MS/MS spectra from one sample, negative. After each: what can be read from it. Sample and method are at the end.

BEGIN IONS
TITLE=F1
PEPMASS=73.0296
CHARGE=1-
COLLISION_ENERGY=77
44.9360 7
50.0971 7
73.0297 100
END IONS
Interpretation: Ion formula C3H5O2-; adduct and structure open. This scan alone may not settle the call. It comes off at 9.4 min.

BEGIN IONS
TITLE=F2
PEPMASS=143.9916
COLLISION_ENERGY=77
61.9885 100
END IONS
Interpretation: Likely salt cluster ion: C2H3NO5Na-. (p = 0.97). It comes off at 9.4 min.

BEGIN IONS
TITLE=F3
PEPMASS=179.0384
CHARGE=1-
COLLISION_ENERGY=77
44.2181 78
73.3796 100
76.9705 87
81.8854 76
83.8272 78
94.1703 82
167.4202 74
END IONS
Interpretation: Tentative composition C6H11O4S-. This scan alone may not settle the call. Much of the strong signal is not assigned to this ion. It comes off at 9.3 min.

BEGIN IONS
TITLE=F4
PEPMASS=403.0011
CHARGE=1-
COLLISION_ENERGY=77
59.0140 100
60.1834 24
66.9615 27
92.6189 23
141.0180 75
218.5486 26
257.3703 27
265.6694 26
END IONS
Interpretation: Likely salt cluster ion: C10H15O10Na3K-. (p = 0.96). It comes off at 9.4 min.

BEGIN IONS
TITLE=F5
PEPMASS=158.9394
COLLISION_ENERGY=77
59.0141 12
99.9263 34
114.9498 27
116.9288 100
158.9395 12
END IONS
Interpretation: Reads as inorganic or metal-containing ion. (p = 0.80). It comes off at 9.4 min.

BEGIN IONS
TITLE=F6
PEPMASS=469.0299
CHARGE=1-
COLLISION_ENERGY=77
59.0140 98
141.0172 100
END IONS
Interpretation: Likely salt cluster ion: C12H18O12Na5-. This scan alone may not settle the call. (p = 0.71). It comes off at 9.4 min.

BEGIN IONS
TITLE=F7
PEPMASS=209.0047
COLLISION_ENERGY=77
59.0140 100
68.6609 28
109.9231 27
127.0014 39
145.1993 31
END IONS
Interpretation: Likely salt cluster ion: C5H7O6Na2-. This scan alone may not settle the call. (p = 0.94). It comes off at 9.4 min.

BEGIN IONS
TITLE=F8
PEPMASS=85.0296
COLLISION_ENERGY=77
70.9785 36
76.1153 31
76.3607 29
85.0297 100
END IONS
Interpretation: Ion formula C4H5O2-; adduct and structure open. This scan alone may not settle the call. It comes off at 9.3 min.

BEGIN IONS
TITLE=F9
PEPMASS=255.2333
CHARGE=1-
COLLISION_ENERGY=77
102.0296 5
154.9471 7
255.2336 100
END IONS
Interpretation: Ion formula C16H31O2-; adduct and structure open. This scan alone may not settle the call. It comes off at 9.4 min.

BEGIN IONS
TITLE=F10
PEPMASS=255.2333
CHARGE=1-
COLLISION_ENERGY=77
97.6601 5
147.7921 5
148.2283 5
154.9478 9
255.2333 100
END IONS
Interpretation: Ion formula C16H31O2-; adduct and structure open. This scan alone may not settle the call. It comes off at 9.3 min.

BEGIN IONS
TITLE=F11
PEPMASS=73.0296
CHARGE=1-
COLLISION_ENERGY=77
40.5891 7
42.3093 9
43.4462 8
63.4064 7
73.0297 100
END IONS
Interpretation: Tentative composition C3H5O2-. This scan alone may not settle the call. It comes off at 9.3 min.

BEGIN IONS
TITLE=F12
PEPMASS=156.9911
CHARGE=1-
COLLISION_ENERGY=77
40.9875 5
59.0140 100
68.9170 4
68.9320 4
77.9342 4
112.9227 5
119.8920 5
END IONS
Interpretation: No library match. No formula scored well. Neutral losses: H3PO4 to 59.0140. It comes off at 9.3 min.

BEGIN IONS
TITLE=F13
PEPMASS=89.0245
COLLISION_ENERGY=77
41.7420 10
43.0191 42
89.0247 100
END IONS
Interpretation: Ion formula C3H5O3-; adduct and structure open. This scan alone may not settle the call. (p = 0.98). It comes off at 9.3 min.
Assigned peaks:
43.0191 = C2H3O-
89.0247 = precursor

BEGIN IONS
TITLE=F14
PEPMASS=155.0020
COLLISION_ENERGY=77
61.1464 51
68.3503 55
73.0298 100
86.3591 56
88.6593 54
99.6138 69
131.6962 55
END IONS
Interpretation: Tentative composition C3H7O5S-. This scan alone may not settle the call. Much of the strong signal is not assigned to this ion. It comes off at 9.3 min.

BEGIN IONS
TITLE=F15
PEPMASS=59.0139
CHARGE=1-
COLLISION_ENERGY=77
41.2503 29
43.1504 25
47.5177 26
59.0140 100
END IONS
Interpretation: Ion formula C2H3O2-; adduct and structure open. This scan alone may not settle the call. It comes off at 9.3 min.

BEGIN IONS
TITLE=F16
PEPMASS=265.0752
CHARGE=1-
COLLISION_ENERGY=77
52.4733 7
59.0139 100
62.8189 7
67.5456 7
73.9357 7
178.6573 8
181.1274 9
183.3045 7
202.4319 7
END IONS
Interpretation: Tentative composition C10H17O6S-. (p = 0.62). It comes off at 9.4 min.
Assigned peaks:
59.0139 = C2H3O2-

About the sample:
Source: Escherichia coli
Mass spectrometer: Thermo Orbitrap Exploris 240
Strain: clinical isolate
Dose: 4x MIC
Time: 4 h
Material: bacterial cell pellet
Study: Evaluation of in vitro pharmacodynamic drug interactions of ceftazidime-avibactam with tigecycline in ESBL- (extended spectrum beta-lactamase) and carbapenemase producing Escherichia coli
